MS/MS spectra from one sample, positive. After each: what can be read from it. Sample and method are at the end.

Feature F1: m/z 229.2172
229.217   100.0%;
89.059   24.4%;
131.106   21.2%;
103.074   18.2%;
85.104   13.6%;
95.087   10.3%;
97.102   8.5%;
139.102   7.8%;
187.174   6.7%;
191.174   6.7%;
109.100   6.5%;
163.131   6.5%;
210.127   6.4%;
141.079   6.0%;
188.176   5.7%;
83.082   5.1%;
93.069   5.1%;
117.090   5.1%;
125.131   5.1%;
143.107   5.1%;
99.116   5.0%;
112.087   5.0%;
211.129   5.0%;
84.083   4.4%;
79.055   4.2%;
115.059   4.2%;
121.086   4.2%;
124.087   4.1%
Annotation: By mass alone: 97.102 C7H13+, 89.059 C4H9O2+. No formula scored well. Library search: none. Retention 6.8 min.

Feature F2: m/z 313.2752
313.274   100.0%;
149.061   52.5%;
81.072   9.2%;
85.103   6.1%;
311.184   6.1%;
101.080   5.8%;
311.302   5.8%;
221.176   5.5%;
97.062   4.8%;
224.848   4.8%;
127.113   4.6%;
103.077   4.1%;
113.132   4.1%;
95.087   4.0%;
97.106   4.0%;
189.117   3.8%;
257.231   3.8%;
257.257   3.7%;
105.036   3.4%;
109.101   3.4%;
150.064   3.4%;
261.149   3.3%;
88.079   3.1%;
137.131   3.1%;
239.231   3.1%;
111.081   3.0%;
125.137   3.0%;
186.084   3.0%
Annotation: Ion formula C19H37O3+; adduct and structure open. A better scan would help confirm this. Retention 6.9 min.

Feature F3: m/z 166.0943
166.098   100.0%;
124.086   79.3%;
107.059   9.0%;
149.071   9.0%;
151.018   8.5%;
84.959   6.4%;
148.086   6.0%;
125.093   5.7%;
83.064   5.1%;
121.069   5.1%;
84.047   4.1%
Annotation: Candidate ion formulas, none certain: C6H13N3NaO+ (score 0.10, explains 45%). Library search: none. Retention 6.7 min.

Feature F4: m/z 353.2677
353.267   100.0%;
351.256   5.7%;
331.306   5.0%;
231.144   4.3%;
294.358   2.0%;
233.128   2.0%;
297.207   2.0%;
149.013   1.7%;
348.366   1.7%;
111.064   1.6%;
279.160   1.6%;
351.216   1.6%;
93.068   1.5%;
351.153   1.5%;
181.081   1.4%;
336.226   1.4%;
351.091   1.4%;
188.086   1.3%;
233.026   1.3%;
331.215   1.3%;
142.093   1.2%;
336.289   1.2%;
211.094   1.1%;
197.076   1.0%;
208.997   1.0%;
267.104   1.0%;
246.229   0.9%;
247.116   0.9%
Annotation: Ion formula probably C21H37O4+. A better scan would help confirm this. Retention 6.9 min.

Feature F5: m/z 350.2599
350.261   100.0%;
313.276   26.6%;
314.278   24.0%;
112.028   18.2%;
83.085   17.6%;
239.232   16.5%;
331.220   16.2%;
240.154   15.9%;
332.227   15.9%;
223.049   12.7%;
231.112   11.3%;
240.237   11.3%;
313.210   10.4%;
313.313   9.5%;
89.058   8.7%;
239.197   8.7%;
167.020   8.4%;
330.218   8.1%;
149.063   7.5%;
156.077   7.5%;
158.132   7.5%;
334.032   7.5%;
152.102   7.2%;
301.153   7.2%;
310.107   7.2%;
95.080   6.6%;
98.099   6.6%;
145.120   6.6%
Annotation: By mass alone: 89.058 C4H9O2+, 83.085 C6H11+. No formula scored well. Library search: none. Retention 7.0 min.

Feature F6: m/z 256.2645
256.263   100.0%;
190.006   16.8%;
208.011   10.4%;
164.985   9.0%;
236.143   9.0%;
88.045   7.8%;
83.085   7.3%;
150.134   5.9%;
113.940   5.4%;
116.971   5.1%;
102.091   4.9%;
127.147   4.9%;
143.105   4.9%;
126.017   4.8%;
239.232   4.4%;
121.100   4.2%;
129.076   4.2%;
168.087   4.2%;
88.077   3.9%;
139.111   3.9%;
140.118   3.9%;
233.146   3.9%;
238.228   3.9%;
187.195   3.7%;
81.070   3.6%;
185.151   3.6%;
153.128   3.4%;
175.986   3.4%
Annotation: Ion formula probably C16H34NO+. A better scan would help confirm this. Retention 7.0 min.

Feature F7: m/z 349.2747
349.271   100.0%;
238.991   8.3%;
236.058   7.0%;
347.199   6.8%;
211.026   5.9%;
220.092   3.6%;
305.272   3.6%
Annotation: Ion formula probably C22H37O3+. A better scan would help confirm this. Retention 7.1 min.

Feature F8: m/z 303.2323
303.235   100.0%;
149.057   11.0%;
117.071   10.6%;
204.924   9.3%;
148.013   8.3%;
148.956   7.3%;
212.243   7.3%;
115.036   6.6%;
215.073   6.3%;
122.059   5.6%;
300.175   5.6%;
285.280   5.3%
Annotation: Ion formula probably C20H31O2+. Retention 7.2 min.

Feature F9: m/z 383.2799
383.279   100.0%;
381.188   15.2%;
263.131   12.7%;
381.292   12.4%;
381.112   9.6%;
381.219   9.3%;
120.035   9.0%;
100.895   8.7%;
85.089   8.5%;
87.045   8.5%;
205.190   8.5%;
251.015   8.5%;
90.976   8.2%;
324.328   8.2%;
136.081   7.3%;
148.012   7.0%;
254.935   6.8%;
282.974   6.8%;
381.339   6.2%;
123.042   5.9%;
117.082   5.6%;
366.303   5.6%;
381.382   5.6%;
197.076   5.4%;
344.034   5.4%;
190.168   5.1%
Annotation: Ion formula probably C22H39O5+. A better scan would help confirm this. Retention 7.2 min.

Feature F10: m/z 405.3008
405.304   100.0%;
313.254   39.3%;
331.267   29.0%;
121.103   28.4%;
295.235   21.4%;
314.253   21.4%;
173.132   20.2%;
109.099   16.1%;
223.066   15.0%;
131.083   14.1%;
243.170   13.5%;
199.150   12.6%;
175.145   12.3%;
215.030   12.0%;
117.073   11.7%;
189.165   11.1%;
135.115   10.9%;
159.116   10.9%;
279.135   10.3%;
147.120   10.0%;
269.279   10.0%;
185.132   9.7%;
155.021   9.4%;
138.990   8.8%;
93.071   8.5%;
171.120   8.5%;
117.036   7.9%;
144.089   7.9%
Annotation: By mass alone: 173.132 C13H17+, 93.071 C7H9+. No formula scored well. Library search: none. Retention 6.8 min.

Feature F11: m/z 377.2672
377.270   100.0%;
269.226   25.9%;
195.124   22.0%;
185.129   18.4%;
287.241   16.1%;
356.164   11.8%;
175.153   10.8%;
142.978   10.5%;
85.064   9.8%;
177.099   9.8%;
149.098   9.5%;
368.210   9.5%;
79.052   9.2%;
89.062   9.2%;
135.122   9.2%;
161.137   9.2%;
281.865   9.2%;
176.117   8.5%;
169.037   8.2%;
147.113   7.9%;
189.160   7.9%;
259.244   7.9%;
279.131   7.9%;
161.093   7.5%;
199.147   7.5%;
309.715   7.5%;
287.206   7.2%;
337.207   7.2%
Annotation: Ion formula probably C23H37O4+. A better scan would help confirm this. Retention 6.7 min.

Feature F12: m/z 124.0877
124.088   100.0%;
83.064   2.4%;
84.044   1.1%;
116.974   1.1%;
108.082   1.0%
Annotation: Ion formula probably C6H10N3+. A better scan would help confirm this. Retention 7.3 min.

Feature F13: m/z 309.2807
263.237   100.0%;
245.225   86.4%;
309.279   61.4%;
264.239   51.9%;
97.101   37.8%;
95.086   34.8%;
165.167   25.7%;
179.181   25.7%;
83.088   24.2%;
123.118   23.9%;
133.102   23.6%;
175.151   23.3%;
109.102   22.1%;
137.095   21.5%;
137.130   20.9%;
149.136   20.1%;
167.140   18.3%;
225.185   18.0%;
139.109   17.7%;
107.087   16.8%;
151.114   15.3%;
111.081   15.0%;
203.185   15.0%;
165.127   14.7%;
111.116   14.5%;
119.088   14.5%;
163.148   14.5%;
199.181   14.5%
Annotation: Likely formula C20H36O2 ([M+H]+, ion C20H37O2+). A better scan would help confirm this. Retention 7.1 min.
Fragment ions: 95.086 = C7H11+ | 97.101 = C7H13+ | 109.102 = C8H13+ | 111.081 = C7H11O+ (loss of C13H26O) | 111.116 = C8H15+ (loss of C12H22O2) | 123.118 = C9H15+ (loss of C11H22O2) | 133.102 = C10H13+ (loss of C10H24O2) | 137.095 = C9H13O+ (loss of C11H24O) | 163.148 = C12H19+ (loss of C8H18O2) | 165.127 = C11H17O+ (loss of C9H20O) | 225.185 = C14H25O2+ (loss of C6H12) | 245.225 = C18H29+ (loss of C2H8O2) | 263.237 = C18H31O+ (loss of C2H6O) | 309.279 = C20H37O2+ (precursor)

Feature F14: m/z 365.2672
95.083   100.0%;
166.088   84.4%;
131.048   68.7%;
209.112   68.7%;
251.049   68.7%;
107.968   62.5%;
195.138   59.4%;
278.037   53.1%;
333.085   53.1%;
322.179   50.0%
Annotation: Ion formula probably C20H38NaO4+. Another ion of the same compound would help confirm this. Retention 6.8 min.

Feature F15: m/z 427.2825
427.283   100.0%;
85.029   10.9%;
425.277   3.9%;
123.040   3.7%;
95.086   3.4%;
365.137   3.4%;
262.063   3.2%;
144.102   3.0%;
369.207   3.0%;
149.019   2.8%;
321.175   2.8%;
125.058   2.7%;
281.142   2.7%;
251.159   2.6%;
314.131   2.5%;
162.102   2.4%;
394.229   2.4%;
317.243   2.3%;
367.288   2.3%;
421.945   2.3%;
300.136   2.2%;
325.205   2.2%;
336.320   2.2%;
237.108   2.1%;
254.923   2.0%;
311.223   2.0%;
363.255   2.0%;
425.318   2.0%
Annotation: Ion formula probably C25H40NaO4+. A better scan would help confirm this. Retention 6.8 min.

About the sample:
Sample origin: Homo sapiens
Instrument: impact
Time: day 6
Material: feces
Clinical group: healthy
Extract: ethanol-water (9:1)
Method: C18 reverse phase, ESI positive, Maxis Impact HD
Data set: Malawi Legume Study
Tags: Stool, metabolomics
